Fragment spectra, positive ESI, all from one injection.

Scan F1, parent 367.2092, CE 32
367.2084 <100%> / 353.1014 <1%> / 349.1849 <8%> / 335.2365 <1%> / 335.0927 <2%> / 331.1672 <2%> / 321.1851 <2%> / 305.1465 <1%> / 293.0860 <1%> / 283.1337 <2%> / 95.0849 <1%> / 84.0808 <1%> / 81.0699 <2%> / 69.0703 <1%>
Fragments with one fitting formula: 84.0808 C5H10N+, 81.0699 C6H9+, 69.0703 C5H9+. No formula scored well. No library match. Retention time: 10.9 min.

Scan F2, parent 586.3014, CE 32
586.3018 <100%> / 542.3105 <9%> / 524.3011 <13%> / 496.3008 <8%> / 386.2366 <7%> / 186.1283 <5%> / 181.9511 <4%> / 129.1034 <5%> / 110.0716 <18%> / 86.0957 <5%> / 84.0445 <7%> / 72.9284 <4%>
Fragments with one fitting formula: 110.0716 C5H8N3+, 84.0445 C4H6NO+. No formula scored well. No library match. Retention time: 10.9 min.

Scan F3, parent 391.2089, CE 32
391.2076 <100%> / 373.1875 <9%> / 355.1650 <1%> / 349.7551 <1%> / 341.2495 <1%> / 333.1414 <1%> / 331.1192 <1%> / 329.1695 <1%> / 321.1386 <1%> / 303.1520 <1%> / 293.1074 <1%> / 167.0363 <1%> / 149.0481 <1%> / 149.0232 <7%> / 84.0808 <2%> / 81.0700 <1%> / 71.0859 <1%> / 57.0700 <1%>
Fragments with one fitting formula: 84.0808 C5H10N+, 81.0700 C6H9+, 71.0859 C5H11+, 57.0700 C4H9+. No formula scored well. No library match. Retention time: 10.9 min.

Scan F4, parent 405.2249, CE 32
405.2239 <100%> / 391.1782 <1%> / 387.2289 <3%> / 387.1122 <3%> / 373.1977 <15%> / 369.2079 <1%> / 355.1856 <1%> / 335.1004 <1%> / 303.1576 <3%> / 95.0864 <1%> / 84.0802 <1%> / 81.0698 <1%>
C21H34NaO6+; most likely C21H34O6 as [M+Na]+. No structure assigned. Retention time: 10.9 min.
Fragment ions: 81.0698 C6H9+; 95.0864 C7H11+; 303.1576 C16H24NaO4+; 373.1977 C20H30NaO5+ (CH4O lost); 405.2239 C21H34NaO6+ (precursor)

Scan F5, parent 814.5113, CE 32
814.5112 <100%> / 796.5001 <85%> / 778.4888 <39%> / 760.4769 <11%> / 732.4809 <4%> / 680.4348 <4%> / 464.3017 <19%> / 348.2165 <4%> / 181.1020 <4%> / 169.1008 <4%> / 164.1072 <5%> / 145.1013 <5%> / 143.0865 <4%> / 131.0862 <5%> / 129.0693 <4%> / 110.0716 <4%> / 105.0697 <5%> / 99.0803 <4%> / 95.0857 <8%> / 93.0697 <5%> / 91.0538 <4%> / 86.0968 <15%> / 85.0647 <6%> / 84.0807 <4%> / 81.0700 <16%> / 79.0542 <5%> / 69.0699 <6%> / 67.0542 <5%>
Neutral losses: H2O to 796.5001, 2 H2O to 778.4888. Fragments with one fitting formula: 164.1072 C10H14NO+, 145.1013 C11H13+, 131.0862 C10H11+, 110.0716 C5H8N3+, 105.0697 C8H9+, 99.0803 C6H11O+, 95.0857 C7H11+, 93.0697 C7H9+, 86.0968 C5H12N+, 85.0647 C5H9O+, 81.0700 C6H9+, 79.0542 C6H7+, 69.0699 C5H9+, 67.0542 C5H7+. No formula scored well. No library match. Retention time: 10.9 min.

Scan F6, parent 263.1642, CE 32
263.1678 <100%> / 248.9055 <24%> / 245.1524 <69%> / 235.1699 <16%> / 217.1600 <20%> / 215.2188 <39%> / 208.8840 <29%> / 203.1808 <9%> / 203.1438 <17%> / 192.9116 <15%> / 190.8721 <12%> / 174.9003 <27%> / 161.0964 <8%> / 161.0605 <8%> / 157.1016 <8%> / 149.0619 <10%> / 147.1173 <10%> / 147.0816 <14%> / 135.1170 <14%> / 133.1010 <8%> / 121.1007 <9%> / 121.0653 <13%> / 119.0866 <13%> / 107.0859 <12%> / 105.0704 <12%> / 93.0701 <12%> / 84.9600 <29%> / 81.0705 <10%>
Neutral losses: CO to 235.1699, CH2O2 to 217.1600, C2H4O2 to 203.1438. Fragments with one fitting formula: 157.1016 C12H13+, 147.1173 C11H15+, 135.1170 C10H15+, 133.1010 C10H13+, 121.0653 C8H9O+, 107.0859 C8H11+, 105.0704 C8H9+, 93.0701 C7H9+, 81.0705 C6H9+. No formula scored well. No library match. Retention time: 10.9 min.

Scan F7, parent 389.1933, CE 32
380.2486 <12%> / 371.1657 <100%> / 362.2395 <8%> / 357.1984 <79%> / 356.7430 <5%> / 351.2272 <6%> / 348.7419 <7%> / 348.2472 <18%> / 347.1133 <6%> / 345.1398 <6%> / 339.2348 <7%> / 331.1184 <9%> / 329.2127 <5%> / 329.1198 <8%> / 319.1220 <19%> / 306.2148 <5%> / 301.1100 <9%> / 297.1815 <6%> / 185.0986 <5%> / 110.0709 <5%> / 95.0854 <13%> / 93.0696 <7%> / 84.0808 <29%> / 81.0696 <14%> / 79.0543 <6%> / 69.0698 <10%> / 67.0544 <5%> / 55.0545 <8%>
Fragments with one fitting formula: 110.0709 C5H8N3+, 95.0854 C7H11+, 93.0696 C7H9+, 84.0808 C5H10N+, 81.0696 C6H9+, 79.0543 C6H7+, 69.0698 C5H9+, 55.0545 C4H7+. No formula scored well. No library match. The spectrum may be mixed. Retention time: 10.9 min.

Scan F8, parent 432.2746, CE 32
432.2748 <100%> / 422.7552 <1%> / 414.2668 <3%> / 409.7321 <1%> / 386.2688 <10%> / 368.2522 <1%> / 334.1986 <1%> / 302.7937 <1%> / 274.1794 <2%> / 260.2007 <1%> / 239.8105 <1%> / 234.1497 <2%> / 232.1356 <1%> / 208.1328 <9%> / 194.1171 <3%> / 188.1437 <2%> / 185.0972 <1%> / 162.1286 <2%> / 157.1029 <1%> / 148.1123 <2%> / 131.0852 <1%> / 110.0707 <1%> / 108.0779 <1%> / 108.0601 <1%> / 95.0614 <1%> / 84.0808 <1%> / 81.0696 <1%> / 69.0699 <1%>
Tentative composition C25H38NO5+. Retention time: 10.9 min.
Fragment ions: 69.0699 C5H9+; 81.0696 C6H9+; 84.0808 C5H10N+; 131.0852 C10H11+; 148.1123 C10H14N+; 162.1286 C11H16N+; 185.0972 C13H13O+; 188.1437 C13H18N+; 194.1171 C11H16NO2+; 208.1328 C12H18NO2+; 234.1497 C14H20NO2+; 260.2007 C17H26NO+; 274.1794 C17H24NO2+; 386.2688 C24H36NO3+ (CH2O2 lost); 432.2748 C25H38NO5+ (precursor)

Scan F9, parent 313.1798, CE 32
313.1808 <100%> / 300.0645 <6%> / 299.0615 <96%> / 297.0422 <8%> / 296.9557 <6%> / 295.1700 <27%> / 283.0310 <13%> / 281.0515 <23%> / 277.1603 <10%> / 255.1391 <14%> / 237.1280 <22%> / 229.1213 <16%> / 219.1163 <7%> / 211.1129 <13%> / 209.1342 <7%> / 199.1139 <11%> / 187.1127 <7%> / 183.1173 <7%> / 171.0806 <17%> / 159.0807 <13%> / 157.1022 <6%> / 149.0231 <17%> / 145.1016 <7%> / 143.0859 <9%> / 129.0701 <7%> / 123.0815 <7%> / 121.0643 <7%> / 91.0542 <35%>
Neutral losses: H2O to 295.1700. Fragments with one fitting formula: 145.1016 C11H13+, 143.0859 C11H11+, 129.0701 C10H9+, 91.0542 C7H7+. No formula scored well. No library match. Retention time: 10.9 min.

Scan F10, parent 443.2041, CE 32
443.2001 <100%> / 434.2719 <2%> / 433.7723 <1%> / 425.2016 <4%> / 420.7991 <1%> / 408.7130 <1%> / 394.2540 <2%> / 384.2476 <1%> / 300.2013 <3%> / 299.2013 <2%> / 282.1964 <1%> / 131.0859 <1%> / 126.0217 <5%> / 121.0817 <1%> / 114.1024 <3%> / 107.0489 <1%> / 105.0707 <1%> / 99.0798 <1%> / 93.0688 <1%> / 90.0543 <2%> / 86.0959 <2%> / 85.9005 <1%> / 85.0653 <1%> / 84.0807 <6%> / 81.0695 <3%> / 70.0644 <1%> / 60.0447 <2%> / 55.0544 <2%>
Fragments with one fitting formula: 131.0859 C10H11+, 114.1024 C5H12N3+, 107.0489 C7H7O+, 86.0959 C5H12N+, 85.0653 C5H9O+, 84.0807 C5H10N+, 81.0695 C6H9+, 60.0447 C2H6NO+, 55.0544 C4H7+. No formula scored well. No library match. Retention time: 10.9 min.

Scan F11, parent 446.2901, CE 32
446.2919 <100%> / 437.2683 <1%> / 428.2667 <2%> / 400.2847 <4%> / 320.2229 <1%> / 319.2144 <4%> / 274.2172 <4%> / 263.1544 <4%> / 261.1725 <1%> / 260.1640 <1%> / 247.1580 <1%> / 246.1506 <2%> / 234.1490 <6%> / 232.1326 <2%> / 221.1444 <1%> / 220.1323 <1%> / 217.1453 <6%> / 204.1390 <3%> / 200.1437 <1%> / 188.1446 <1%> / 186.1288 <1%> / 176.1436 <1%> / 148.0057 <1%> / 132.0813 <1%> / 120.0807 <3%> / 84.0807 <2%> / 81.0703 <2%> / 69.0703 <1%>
The ion is C26H40NO5+. Retention time: 10.9 min.
Fragment ions: 69.0703 C5H9+; 81.0703 C6H9+; 84.0807 C5H10N+; 120.0807 C8H10N+; 132.0813 C9H10N+; 176.1436 C12H18N+; 186.1288 C13H16N+; 200.1437 C14H18N+; 204.1390 C13H18NO+; 232.1326 C14H18NO2+; 234.1490 C14H20NO2+; 260.1640 C16H22NO2+; 261.1725 C16H23NO2+•; 274.2172 C18H28NO+; 319.2144 C19H29NO3+•; 320.2229 C19H30NO3+; 400.2847 C25H38NO3+ (CH2O2 lost); 446.2919 C26H40NO5+ (precursor)

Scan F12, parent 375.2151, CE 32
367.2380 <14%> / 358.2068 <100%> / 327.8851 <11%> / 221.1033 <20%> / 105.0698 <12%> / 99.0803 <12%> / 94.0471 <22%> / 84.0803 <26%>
Fragments with one fitting formula: 105.0698 C8H9+, 99.0803 C6H11O+, 84.0803 C5H10N+. No formula scored well. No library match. Retention time: 10.9 min.

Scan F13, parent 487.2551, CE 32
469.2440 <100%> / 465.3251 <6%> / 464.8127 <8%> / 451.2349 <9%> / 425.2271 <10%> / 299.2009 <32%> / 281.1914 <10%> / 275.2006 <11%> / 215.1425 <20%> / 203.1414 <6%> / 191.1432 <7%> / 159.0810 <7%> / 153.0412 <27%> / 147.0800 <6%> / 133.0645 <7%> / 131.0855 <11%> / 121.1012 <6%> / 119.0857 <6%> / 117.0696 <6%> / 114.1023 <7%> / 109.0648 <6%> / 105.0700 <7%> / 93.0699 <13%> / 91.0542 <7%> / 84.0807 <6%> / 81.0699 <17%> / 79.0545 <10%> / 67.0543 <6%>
Tentative composition C25H35N4O6+. Retention time: 10.9 min.
Fragment ions: 67.0543 C5H7+; 79.0545 C6H7+; 81.0699 C6H9+; 84.0807 C5H10N+; 91.0542 C7H7+; 93.0699 C7H9+; 105.0700 C8H9+; 109.0648 C7H9O+; 114.1023 C5H12N3+; 117.0696 C9H9+; 119.0857 C9H11+; 121.1012 C9H13+; 131.0855 C10H11+; 133.0645 C9H9O+; 147.0800 C10H11O+; 153.0412 C5H5N4O2+; 159.0810 C11H11O+; 191.1432 C13H19O+; 215.1425 C15H19O+; 275.2006 C18H27O2+; 299.2009 C20H27O2+; 451.2349 C25H31N4O4+ (2 H2O lost); 469.2440 C25H33N4O5+ (H2O lost)

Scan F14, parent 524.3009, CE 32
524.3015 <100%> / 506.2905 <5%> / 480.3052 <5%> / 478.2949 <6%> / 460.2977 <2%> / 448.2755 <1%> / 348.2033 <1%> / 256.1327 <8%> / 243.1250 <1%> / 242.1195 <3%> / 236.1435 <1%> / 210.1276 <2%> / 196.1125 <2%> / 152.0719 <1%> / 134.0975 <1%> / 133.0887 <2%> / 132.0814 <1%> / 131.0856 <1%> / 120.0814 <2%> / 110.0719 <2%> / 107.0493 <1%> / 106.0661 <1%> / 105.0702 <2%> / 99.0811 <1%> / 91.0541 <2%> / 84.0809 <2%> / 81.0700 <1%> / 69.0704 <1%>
Tentative composition C31H42NO6+. Retention time: 10.9 min.
Fragment ions: 69.0704 C5H9+; 81.0700 C6H9+; 84.0809 C5H10N+; 91.0541 C7H7+; 99.0811 C6H11O+; 105.0702 C8H9+; 106.0661 C7H8N+; 107.0493 C7H7O+; 120.0814 C8H10N+; 131.0856 C10H11+; 132.0814 C9H10N+; 134.0975 C9H12N+; 196.1125 C14H14N+; 210.1276 C15H16N+; 236.1435 C17H18N+; 256.1327 C16H18NO2+; 478.2949 C30H40NO4+ (CH2O2 lost); 506.2905 C31H40NO5+ (H2O lost); 524.3015 C31H42NO6+ (precursor)

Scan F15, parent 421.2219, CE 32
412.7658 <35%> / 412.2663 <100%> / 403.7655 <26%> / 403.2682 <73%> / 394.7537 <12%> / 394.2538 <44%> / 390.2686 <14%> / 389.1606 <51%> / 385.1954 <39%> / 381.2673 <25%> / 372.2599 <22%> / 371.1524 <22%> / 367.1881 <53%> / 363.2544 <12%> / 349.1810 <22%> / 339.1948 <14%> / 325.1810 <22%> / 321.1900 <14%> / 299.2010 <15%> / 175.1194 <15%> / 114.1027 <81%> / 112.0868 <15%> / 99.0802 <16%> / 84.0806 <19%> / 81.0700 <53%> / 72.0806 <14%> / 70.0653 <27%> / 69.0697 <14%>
Fragments with one fitting formula: 114.1027 C5H12N3+, 112.0868 C5H10N3+, 99.0802 C6H11O+, 84.0806 C5H10N+, 81.0700 C6H9+, 72.0806 C4H10N+, 70.0653 C4H8N+, 69.0697 C5H9+. No formula scored well. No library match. The spectrum may be mixed. Retention time: 10.9 min.

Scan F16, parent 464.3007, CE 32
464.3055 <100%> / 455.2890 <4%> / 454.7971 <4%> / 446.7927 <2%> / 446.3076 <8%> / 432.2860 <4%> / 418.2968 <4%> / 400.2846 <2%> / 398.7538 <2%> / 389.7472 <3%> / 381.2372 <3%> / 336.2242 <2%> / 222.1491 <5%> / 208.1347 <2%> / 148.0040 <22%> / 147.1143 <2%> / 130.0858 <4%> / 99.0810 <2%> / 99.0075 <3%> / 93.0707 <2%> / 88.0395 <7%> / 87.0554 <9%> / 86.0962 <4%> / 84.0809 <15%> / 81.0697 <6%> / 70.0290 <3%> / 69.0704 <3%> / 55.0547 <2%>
Fragments with one fitting formula: 99.0810 C6H11O+, 99.0075 C4H3O3+, 88.0395 C3H6NO2+, 87.0554 C3H7N2O+, 86.0962 C5H12N+, 84.0809 C5H10N+, 81.0697 C6H9+, 70.0290 C3H4NO+, 69.0704 C5H9+, 55.0547 C4H7+. No formula scored well. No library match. The spectrum may be mixed. Retention time: 10.9 min.

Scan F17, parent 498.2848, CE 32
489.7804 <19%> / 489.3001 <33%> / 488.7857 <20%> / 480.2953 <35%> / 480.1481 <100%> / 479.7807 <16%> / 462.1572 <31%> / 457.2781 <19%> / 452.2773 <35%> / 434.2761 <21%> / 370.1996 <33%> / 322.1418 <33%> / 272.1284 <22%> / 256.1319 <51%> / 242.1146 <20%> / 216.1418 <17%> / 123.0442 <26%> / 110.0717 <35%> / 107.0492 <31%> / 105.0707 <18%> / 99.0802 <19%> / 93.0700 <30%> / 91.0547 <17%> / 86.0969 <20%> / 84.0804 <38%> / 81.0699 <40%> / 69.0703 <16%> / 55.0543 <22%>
Fragments with one fitting formula: 123.0442 C7H7O2+, 110.0717 C5H8N3+, 107.0492 C7H7O+, 99.0802 C6H11O+, 93.0700 C7H9+, 91.0547 C7H7+, 86.0969 C5H12N+, 84.0804 C5H10N+, 81.0699 C6H9+, 69.0703 C5H9+, 55.0543 C4H7+. No formula scored well. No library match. Retention time: 10.9 min.

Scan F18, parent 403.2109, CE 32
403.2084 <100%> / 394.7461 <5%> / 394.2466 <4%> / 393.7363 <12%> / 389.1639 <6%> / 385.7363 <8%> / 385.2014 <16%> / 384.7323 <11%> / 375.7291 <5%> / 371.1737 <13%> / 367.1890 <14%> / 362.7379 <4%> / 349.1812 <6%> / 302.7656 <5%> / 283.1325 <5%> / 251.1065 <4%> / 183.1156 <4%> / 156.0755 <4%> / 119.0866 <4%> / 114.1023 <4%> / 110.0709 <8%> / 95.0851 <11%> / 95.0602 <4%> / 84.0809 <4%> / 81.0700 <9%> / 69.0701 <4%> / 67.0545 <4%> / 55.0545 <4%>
Neutral losses: H2O to 385.2014, 2 H2O to 367.1890. Fragments with one fitting formula: 114.1023 C5H12N3+, 110.0709 C5H8N3+, 95.0851 C7H11+, 95.0602 C5H7N2+, 84.0809 C5H10N+, 81.0700 C6H9+, 69.0701 C5H9+, 67.0545 C5H7+, 55.0545 C4H7+. No formula scored well. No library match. The spectrum may be mixed. Retention time: 10.9 min.

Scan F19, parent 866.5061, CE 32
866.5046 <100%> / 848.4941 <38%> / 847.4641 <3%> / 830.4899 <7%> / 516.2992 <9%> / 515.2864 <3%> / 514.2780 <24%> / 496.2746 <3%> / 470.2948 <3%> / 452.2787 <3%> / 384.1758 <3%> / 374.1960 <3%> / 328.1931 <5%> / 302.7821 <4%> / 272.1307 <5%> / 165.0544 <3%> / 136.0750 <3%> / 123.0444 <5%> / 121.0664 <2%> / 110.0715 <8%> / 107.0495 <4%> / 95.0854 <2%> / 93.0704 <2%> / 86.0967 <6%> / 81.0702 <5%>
Neutral losses: H2O to 848.4941. Fragments with one fitting formula: 123.0444 C7H7O2+, 110.0715 C5H8N3+, 107.0495 C7H7O+, 95.0854 C7H11+, 93.0704 C7H9+, 86.0967 C5H12N+, 81.0702 C6H9+. No formula scored well. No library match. Retention time: 10.9 min.

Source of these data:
Organism or sample type: Homo sapiens
Mass spectrometer: Thermo Q Exactive HF-X Orbitrap
Clinical group: low semen quality
Material: seminal plasma
Birth outcome: Not-live birth
Run details: seminal quality: LSQ
Data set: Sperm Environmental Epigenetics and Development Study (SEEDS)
